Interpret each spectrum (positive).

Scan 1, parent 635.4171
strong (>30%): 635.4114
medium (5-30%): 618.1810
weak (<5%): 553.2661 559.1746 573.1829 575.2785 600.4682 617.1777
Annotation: Best ion formula, uncertain: C31H64KO10+. Another ion of the same compound would help confirm this. Retention time: 1.9 min.

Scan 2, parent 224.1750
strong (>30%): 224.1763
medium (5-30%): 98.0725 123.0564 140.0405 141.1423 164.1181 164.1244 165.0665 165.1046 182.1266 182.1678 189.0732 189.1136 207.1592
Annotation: Not annotated. Retention time: 3.8 min.

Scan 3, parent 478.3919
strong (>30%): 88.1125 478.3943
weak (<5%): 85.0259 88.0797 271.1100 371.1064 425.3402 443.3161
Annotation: Low-mass fragments fit 88.1125 C5H14N+. Ranked ion formulas (unconfirmed): C29H52NO4+ (46% of fragment height). Retention time: 2.9 min.

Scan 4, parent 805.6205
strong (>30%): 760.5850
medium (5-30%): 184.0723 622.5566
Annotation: Probably SM 42:6;O2, C47H85N2O6P, as [M+H]+. Estimated probability 0.73. Retention time: 6.9 min.
Fragment ions: 184.0723 C5H15NO4P+; 760.5850 C45H81N2O5P+•

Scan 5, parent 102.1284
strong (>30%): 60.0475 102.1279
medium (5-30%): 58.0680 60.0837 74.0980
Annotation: Best ion formula, uncertain: C6H16N+. Retention time: 3.7 min.

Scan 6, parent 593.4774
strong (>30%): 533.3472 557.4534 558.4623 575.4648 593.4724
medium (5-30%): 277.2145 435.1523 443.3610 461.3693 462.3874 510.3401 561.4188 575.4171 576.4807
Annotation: Best ion formula, uncertain: C36H65O6+. Retention time: 1.9 min.

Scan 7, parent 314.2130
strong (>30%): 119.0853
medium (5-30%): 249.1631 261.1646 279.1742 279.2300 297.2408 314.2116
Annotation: Ion C20H28NO2+, likely [M+NH4]+ of C20H24O2; structure open. Estimated probability 0.79. Retention time: 1.3 min.
Fragment ions: 119.0853 C9H11+; 249.1631 C19H21+ loss of CH7NO2; 261.1646 C20H21+ loss of 2 H2O + NH3; 279.1742 C20H23O+ loss of H2O + NH3; 314.2116 C20H28NO2+ (precursor)

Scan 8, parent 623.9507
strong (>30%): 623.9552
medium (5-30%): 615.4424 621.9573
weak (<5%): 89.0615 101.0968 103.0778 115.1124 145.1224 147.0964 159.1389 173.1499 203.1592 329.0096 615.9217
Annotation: Low-mass fragments fit 159.1389 C9H19O2+, 115.1124 C7H15O+, 101.0968 C6H13O+. Retention time: 1.1 min.

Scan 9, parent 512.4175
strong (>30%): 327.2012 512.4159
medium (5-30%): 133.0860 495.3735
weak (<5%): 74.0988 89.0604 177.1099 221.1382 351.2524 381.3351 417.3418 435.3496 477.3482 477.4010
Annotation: [M+NH4]+ of C26H54O8; a weak lead is Dodecylheptaglycol, CCCCCCCCCCCCOCCOCCOCCOCCOCCOCCOCCO or something close to it. Estimated probability 0.50. Retention time: 4.0 min.
Fragment ions: 89.0604 C4H9O2+; 133.0860 C6H13O3+; 221.1382 C10H21O5+; 327.2012 C14H31O8+; 381.3351 C24H45O3+; 512.4159 C26H58NO8+ (precursor)
Ranked candidates for C26H54O8 [M+NH4]+: Dodecylheptaglycol, CCCCCCCCCCCCOCCOCCOCCOCCOCCOCCOCCO (0.40); other (0.60)

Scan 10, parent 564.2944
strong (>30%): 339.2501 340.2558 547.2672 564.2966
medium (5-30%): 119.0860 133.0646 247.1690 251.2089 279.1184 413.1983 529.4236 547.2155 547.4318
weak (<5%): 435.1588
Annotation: Losses from the precursor: NH3 to 547.2672. Low-mass fragments fit 119.0860 C9H11+. Retention time: 1.6 min.

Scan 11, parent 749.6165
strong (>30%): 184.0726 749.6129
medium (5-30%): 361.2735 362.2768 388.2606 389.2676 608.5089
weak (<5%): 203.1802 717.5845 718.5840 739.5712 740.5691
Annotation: Tentatively the lipid SM 36:0;O3 (C41H85N2O7P, [M+H]+). Estimated probability 0.58. Retention time: 6.3 min.
Fragment ions: 184.0726 C5H15NO4P+; 203.1802 C15H23+; 361.2735 C23H37O3+; 388.2606 C20H39NO4P+; 389.2676 C24H37O4+; 749.6129 C41H86N2O7P+ (precursor)

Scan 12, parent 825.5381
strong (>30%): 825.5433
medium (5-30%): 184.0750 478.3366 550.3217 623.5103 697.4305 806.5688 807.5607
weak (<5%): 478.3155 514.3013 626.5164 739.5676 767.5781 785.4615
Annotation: Best ion formula, uncertain: C44H78N2O10P+. Retention time: 6.3 min.

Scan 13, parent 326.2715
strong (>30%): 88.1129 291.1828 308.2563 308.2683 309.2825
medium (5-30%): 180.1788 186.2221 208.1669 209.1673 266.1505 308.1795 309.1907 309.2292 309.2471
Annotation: Low-mass fragments fit 88.1129 C5H14N+. Retention time: 2.3 min.

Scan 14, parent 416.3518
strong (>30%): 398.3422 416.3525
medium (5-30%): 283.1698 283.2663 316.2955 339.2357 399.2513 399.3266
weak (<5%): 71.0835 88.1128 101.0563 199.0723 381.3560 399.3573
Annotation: Ion C27H46NO2+, likely [M+H]+ of C27H45NO2; structure open. Estimated probability 0.77. Retention time: 3.4 min.
Fragment ions: 88.1128 C5H14N+; 398.3422 C27H44NO+ loss of H2O; 399.3266 C27H43O2+ loss of NH3; 416.3525 C27H46NO2+ (precursor)

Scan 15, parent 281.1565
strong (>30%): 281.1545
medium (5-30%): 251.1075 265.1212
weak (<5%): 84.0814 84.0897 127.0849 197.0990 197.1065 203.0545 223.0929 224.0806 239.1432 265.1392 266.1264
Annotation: Not annotated. Retention time: 3.3 min.

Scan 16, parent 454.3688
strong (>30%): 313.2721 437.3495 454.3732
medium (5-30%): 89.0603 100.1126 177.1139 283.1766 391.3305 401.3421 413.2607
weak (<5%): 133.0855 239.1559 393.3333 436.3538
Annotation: Low-mass fragments fit 100.1126 C6H14N+, 89.0603 C4H9O2+. Retention time: 1.5 min.

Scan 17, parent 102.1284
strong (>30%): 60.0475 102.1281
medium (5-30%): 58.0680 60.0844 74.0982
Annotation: Best ion formula, uncertain: C6H16N+. Retention time: 1.6 min.

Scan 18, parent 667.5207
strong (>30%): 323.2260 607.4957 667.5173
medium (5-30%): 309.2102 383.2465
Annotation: Ranked ion formulas (unconfirmed): C36H77O6P2+ (100% of fragment height); C45H67N2O2+ (97% of fragment height). Retention time: 3.1 min.

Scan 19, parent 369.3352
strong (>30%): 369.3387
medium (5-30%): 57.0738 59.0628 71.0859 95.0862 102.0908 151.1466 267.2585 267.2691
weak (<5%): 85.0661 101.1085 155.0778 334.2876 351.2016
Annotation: The ion is C23H45O3+. Possibly formed in the source. Retention time: 5.6 min.

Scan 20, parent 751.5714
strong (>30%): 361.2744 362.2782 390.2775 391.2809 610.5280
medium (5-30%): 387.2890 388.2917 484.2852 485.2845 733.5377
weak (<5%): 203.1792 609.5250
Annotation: Best ion formula, uncertain: C40H81NO9P+. What was isolated is the M+1 isotope of that ion. Retention time: 6.8 min.

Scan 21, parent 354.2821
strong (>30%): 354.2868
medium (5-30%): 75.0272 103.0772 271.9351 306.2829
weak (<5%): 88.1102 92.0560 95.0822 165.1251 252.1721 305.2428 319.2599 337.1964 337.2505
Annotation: No annotation. Retention time: 2.8 min.

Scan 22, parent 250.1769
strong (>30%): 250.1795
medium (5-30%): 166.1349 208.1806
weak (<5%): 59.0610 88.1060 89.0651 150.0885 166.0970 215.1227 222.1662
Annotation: Best ion formula, uncertain: C13H25NNaO2+. Another ion of the same compound would help confirm this. Estimated probability 0.82. Retention time: 5.0 min.
Fragment ions: 150.0885 C7H13NNaO+; 250.1795 C13H25NNaO2+ (precursor)

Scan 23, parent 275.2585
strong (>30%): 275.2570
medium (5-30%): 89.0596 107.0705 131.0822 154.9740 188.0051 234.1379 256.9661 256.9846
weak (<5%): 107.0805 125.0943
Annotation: Low-mass fragments fit 107.0705 C4H11O3+, 89.0596 C4H9O2+. Retention time: 1.9 min.

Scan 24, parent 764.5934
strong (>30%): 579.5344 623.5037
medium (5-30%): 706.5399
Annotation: Best ion formula, uncertain: C45H83NO6P+. Another ion of the same compound would help confirm this. Retention time: 6.2 min.

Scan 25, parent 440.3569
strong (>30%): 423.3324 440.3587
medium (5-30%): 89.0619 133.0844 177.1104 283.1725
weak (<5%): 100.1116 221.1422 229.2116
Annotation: [M+NH4]+ of C22H46O7; a weak lead is CCCCCCCCCCOCCOCCOCCOCCOCCOCCO or something close to it. Class: Organooxygen compounds. A better scan would help confirm this. Estimated probability 0.53. Retention time: 1.2 min.
Fragment ions: 423.3324 C22H47O7+ loss of NH3; 440.3587 C22H50NO7+ (precursor)
Ranked candidates for C22H46O7 [M+NH4]+: CCCCCCCCCCOCCOCCOCCOCCOCCOCCO (0.53); CC(C)CCCCCCCOCCOCCOCCOCCOCCOCCO (0.04); other (0.43)

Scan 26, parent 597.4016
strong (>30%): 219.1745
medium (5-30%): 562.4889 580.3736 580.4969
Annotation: Ranked ion formulas (unconfirmed): C34H53N4O5+ (52% of fragment height). Retention time: 3.3 min.

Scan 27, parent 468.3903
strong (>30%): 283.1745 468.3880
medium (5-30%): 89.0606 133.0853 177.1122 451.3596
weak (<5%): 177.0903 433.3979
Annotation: [M+NH4]+ of C24H50O7; a weak lead is Hexaethylene glycol monododecyl ether, CCCCCCCCCCCCOCCOCCOCCOCCOCCOCCO or something close to it. Class: Organooxygen compounds. Estimated probability 0.51. Retention time: 4.0 min.
Fragment ions: 177.0903 C11H13O2+; 283.1745 C12H27O7+; 468.3880 C24H54NO7+ (precursor)
Ranked candidates for C24H50O7 [M+NH4]+: Hexaethylene glycol monododecyl ether, CCCCCCCCCCCCOCCOCCOCCOCCOCCOCCO (0.27); CCCCCCCCCCC(C)OCCOCCOCCOCCOCCOCCO (in silico) (0.04); CCCCCCCC(CCCC)OCCOCCOCCOCCOCCOCCO (0.03); other (0.66)

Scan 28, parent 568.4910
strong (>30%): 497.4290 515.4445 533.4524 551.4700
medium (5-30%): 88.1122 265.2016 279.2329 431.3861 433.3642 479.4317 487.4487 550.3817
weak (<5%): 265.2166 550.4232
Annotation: Best ion formula, uncertain: C34H66NO5+. Estimated probability 0.58. Retention time: 3.4 min.
Fragment ions: 265.2016 C13H29O5+; 265.2166 C17H29O2+; 279.2329 C18H31O2+; 487.4487 C33H59O2+ loss of CH7NO3; 515.4445 C34H59O3+ loss of 2 H2O + NH3; 551.4700 C34H63O5+ loss of NH3

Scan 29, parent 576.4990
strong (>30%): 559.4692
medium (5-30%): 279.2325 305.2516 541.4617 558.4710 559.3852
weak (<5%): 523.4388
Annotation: Ion C36H66NO4+, likely [M+NH4]+ of C36H62O4; structure open. Estimated probability 0.73. Retention time: 3.7 min.
Fragment ions: 279.2325 C18H31O2+; 541.4617 C36H61O3+ loss of H2O + NH3; 559.4692 C36H63O4+ loss of NH3
Ranked candidates for C36H62O4 [M+NH4]+: CCCCCC1C=CC2C(C=CC(CCCCCCCC(=O)O)C2CCCCCCCC(=O)O)C1CCCCC (0.09); CCCCCC=CCC=CCC=CCC=CCCCC(=O)OCCCCCCCCCCCCCCCC(=O)O (0.03); other (0.88)

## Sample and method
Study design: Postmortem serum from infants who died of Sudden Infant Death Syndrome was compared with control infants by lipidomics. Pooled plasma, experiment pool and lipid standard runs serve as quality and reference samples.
Method: positive mode
Run type: pooled QC
Data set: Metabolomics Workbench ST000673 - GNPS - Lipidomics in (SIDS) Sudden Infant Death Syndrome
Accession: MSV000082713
